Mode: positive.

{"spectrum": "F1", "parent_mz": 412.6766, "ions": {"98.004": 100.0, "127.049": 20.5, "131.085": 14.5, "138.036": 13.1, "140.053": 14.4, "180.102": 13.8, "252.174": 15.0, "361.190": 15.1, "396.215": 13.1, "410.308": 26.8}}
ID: Low-mass fragments fit 131.085 C10H11+. RT = 4.7 min

{"spectrum": "F2", "parent_mz": 320.2578, "ions": {"69.069": [1.6, "C5H9+"], "80.048": [17.7, "C5H6N+"], "81.052": 1.1, "83.084": [1.7, "C6H11+"], "93.068": [0.9, "C7H9+"], "97.064": [1.0, "C6H9O+"], "97.101": [0.8, "C7H13+"], "123.116": 0.7, "220.208": 0.7, "320.258": [100.0, "C20H34NO2+ precursor"]}}
ID: Tentatively 15-pyridin-1-ium-1-ylpentadecanoic acid, O=C(O)CCCCCCCCCCCCCC[n+]1ccccc1 or a related isomer (C20H34NO2, [M]+). Estimated probability 0.66. RT = 4.9 min.
Structure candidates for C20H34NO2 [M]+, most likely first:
15-pyridin-1-ium-1-ylpentadecanoic acid, O=C(O)CCCCCCCCCCCCCC[n+]1ccccc1 (66%)
other (34%)

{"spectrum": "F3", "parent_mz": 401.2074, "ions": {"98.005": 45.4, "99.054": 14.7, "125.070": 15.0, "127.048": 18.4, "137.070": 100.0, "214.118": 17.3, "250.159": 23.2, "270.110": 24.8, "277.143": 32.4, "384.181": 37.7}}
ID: Losses from the precursor: NH3 to 384.181. Tentative formulas, best first: C19H33N2O5S+ (score 0.58, explains 87%). Assuming C19H33N2O5S+: assigned ions: 384.181 C19H30NO5S+, 277.143 C13H25O4S+, 137.070 C7H9N2O+, 127.048 C5H7N2O2+, 125.070 C6H9N2O+, 99.054 C4H7N2O+, 98.005 C4H4NS+. RT = 4.3 min

{"spectrum": "F4", "parent_mz": 493.2058, "ions": {"109.101": [13.9, "C8H13+"], "127.111": [22.6, "C8H15O+"], "167.103": [21.2, "C8H16NaO2+"], "180.101": 15.5, "185.113": [26.6, "C8H18NaO3+"], "202.960": [21.7, "C4H4NaO6S+"], "220.970": [36.5, "C4H6NaO7S+"], "249.108": 100.0, "265.102": 13.6, "267.120": [26.8, "C14H19O5+"]}}
ID: Tentative composition C20H38NaO10S+. Estimated probability 0.74. RT = 3.8 min

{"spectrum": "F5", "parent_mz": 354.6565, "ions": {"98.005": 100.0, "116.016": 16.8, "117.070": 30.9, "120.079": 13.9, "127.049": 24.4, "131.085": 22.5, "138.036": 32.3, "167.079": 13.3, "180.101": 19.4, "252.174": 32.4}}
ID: Low-mass fragments fit 131.085 C10H11+, 117.070 C9H9+. RT = 4.5 min

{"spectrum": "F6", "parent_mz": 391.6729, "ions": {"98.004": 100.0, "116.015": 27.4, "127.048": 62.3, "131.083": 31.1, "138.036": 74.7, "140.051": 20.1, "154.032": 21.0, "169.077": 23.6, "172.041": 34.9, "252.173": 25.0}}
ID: Low-mass fragments fit 127.048 C5H7N2O2+. RT = 4.4 min

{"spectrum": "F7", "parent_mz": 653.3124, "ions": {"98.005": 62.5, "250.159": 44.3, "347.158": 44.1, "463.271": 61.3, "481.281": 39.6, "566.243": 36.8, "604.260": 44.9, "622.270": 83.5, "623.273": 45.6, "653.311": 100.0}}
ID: Losses from the precursor: CH5N to 622.270. RT = 4.0 min

{"spectrum": "F8", "parent_mz": 597.3640, "ions": {"133.085": 58.7, "144.075": [32.5, "C5H10N3O2+"], "166.087": 42.1, "177.110": 36.5, "180.101": [100.0, "C10H14NO2+"], "305.185": 39.6, "345.179": 58.9, "430.268": 35.7, "470.265": [74.3, "C31H36NO3+ (C2H13N3O3 lost)"], "595.347": 77.0}}
ID: [M+H]+ of C33H48N4O6, probably Stercobilinogen, CCC1C(=O)NC(Cc2[nH]c(Cc3[nH]c(CC4NC(=O)C(C)C4CC)c(C)c3CCC(=O)O)c(CCC(=O)O)c2C)C1C. Likely class: Tetrapyrroles and derivatives. Estimated probability 0.71. RT = 4.8 min.
Structure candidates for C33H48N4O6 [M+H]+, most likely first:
Stercobilinogen, CCC1C(=O)NC(Cc2[nH]c(Cc3[nH]c(CC4NC(=O)C(C)C4CC)c(C)c3CCC(=O)O)c(CCC(=O)O)c2C)C1C (71%)
other (29%)

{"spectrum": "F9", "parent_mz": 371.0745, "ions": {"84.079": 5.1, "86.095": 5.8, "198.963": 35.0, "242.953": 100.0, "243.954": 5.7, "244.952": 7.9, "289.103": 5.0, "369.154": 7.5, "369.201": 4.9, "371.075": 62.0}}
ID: Low-mass fragments fit 86.095 C5H12N+, 84.079 C5H10N+. RT = 2.6 min

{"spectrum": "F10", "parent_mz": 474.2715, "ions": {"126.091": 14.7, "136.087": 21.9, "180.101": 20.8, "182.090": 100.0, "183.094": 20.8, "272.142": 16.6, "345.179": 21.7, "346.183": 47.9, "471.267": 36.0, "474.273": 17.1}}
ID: Low-mass fragments fit 126.091 C7H12NO+. RT = 3.9 min

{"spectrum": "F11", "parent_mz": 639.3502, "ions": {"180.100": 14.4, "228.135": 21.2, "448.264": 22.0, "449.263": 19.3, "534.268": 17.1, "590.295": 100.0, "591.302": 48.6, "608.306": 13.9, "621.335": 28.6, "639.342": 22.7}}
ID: Losses from the precursor: H2O to 621.335, CH5N to 608.306. RT = 4.0 min

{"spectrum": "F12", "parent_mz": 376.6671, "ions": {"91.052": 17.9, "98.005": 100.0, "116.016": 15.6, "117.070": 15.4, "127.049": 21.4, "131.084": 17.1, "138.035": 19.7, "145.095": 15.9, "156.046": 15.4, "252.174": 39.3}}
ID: Low-mass fragments fit 145.095 C6H13N2O2+, 131.084 C10H11+, 127.049 C5H7N2O2+, 117.070 C9H9+. RT = 4.5 min

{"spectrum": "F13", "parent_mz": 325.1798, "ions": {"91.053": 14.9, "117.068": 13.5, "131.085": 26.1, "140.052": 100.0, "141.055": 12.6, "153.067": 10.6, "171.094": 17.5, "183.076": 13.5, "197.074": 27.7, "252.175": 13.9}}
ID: Low-mass fragments fit 131.085 C10H11+, 117.068 C9H9+, 91.053 C7H7+. RT = 4.8 min

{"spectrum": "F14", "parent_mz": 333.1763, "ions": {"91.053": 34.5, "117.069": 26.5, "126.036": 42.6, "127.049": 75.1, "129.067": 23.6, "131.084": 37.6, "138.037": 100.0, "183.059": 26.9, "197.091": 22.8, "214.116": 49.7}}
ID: Low-mass fragments fit 131.084 C10H11+, 117.069 C9H9+. RT = 3.7 min

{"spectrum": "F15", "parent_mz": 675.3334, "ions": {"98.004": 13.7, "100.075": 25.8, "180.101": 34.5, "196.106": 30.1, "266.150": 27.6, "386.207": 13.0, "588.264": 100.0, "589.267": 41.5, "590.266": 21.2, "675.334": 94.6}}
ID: Low-mass fragments fit 100.075 C5H10NO+. RT = 4.7 min

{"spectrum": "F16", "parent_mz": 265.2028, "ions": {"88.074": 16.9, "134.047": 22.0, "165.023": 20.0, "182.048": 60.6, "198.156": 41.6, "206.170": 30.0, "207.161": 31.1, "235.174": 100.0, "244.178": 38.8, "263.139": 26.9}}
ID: Low-mass fragments fit 88.074 C4H10NO+. RT = 3.2 min

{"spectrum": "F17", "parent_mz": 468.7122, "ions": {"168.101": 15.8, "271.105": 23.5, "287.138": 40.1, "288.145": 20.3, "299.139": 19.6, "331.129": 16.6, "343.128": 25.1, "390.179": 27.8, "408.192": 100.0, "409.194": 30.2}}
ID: Low-mass fragments fit 168.101 C9H14NO2+. RT = 4.7 min

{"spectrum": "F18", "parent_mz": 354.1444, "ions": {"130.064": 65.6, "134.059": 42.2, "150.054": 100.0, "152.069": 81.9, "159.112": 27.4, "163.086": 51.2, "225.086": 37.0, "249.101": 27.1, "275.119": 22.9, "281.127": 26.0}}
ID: Likely metal adduct ion. Estimated probability 0.52. RT = 2.7 min

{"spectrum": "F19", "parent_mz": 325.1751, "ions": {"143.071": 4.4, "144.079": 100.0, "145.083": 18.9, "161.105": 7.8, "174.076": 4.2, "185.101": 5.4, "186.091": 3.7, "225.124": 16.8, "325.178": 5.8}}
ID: Low-mass fragments fit 144.079 C10H10N+. RT = 1.2 min

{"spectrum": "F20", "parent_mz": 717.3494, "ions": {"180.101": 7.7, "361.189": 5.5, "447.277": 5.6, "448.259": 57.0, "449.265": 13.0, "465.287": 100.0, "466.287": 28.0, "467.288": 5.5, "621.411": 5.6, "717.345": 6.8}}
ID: Tentative formulas, best first: C40H53N4O4S2+ (score 0.09, explains 97%). RT = 4.1 min

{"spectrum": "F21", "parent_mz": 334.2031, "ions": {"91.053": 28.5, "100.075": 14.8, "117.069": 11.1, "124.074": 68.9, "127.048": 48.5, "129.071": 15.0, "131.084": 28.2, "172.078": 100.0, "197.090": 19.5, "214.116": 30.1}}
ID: Low-mass fragments fit 131.084 C10H11+, 127.048 C5H7N2O2+, 117.069 C9H9+, 91.053 C7H7+. Commonly read as 91.053 (benzyl or tropylium), though other structures fit. RT = 4.0 min

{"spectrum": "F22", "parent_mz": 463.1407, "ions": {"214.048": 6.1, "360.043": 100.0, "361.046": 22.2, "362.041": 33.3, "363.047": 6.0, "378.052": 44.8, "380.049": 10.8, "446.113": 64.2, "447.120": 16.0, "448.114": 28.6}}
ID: Losses from the precursor: NH3 to 446.113. Tentative formulas, best first: C15H31N2O10S2+ (score 0.11, explains 91%); C22H24N4NaO4S+ (score 0.09, explains 93%). RT = 5.0 min

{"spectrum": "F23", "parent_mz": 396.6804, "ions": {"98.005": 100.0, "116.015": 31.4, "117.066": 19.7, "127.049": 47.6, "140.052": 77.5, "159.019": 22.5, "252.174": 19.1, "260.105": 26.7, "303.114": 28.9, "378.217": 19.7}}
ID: No annotation. RT = 5.3 min

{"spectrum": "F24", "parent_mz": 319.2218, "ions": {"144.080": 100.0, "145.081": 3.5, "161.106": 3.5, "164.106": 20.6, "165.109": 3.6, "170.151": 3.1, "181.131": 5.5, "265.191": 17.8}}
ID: Low-mass fragments fit 144.080 C10H10N+. Tentative formulas, best first: C15H31N2O5+ (score 0.33, explains 59%). RT = 1.2 min

{"spectrum": "F25", "parent_mz": 778.3425, "ions": {"98.004": [9.7, "C4H4NS+"], "282.090": 8.6, "448.260": 9.9, "491.266": 9.9, "545.259": 14.3, "562.286": 12.3, "606.275": 100.0, "607.279": 40.7, "608.278": 11.9, "778.343": [25.5, "C39H52N7O6S2+ precursor"]}}
ID: Ion C39H52N7O6S2+, likely [M+H]+ of C39H51N7O6S2; structure open. Likely class: Carboxylic acids and derivatives. A better scan would help confirm this. Estimated probability 0.70. RT = 4.6 min

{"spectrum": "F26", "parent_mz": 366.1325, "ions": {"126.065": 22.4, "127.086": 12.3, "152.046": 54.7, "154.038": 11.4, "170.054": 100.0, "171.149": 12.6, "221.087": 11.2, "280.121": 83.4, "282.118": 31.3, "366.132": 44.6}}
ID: Unknown. RT = 3.0 min

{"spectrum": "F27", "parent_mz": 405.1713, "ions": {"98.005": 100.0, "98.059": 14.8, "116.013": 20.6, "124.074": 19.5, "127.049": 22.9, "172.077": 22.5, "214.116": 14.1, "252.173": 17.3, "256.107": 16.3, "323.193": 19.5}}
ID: Not annotated. RT = 5.0 min

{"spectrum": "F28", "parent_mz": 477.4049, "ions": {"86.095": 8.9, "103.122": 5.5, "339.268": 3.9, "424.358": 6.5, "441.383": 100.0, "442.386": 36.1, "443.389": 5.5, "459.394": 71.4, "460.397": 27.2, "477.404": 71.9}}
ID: Ion C29H53N2O3+, likely [M+H]+ of C29H52N2O3; structure open. RT = 4.8 min

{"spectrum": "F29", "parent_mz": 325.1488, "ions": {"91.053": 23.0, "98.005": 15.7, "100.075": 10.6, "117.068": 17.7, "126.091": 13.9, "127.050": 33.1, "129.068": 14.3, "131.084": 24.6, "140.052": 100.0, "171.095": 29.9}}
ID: Low-mass fragments fit 131.084 C10H11+, 126.091 C7H12NO+. RT = 4.1 min

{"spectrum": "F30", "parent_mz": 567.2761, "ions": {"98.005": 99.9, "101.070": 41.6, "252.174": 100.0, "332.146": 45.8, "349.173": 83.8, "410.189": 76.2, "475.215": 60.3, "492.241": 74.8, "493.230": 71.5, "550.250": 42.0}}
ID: Losses from the precursor: C2H5NO2 to 492.241. Low-mass fragments fit 101.070 C4H9N2O+. RT = 4.3 min

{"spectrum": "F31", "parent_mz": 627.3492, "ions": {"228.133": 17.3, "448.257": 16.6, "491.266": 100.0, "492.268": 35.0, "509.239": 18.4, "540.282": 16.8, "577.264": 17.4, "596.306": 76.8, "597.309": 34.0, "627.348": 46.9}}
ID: Losses from the precursor: CH5N to 596.306. RT = 3.9 min

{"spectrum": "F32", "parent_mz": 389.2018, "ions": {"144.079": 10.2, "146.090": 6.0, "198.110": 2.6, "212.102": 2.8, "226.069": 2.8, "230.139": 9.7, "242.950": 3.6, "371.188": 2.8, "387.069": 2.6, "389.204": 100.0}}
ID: Losses from the precursor: H2O to 371.188. Low-mass fragments fit 146.090 C5H12N3O2+, 144.079 C10H10N+. Tentative formulas, best first: C16H29N4O7+ (score 0.10, explains 77%). RT = 0.9 min

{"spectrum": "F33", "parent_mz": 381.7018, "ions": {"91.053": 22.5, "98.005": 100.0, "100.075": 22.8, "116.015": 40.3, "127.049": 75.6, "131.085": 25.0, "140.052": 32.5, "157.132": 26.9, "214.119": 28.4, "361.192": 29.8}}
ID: Low-mass fragments fit 131.085 C10H11+, 91.053 C7H7+. Commonly read as 91.053 (benzyl or tropylium), though other structures fit. RT = 4.9 min

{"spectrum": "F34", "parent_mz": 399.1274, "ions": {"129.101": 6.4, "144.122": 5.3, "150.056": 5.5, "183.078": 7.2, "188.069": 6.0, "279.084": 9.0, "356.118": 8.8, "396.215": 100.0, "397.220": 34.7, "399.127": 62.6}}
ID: Tentative composition C17H20N4NaO6+. A better scan would help confirm this. Some main peaks are unassigned, so the spectrum may be mixed. RT = 2.8 min

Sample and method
Organism: Homo sapiens
Mass spectrometer: maXis
Preparation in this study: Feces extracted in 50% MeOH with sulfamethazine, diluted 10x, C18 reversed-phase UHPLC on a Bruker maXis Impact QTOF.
Run details: treatment: no buffer; method: C18 RP-UHPLC, Bruker maXis Impact; material: feces; clinical group: HIV infection with opioid and methamphetamine addiction; extract: 50% methanol
Data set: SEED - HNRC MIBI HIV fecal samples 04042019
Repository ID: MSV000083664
